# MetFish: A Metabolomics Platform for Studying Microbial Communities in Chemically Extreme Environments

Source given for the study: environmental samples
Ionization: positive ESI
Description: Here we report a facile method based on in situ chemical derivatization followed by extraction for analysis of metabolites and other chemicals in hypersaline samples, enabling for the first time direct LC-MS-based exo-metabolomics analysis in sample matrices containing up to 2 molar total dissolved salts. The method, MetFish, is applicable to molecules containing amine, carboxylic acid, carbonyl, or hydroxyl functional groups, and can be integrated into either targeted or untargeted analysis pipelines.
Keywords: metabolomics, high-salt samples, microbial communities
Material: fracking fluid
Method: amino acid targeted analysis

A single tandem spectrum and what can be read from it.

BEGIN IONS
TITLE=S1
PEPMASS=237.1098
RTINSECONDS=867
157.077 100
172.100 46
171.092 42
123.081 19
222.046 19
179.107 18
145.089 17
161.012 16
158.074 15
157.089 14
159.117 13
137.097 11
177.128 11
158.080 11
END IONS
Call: The ion is C11H18NaO4+. This ion alone may not settle the call.
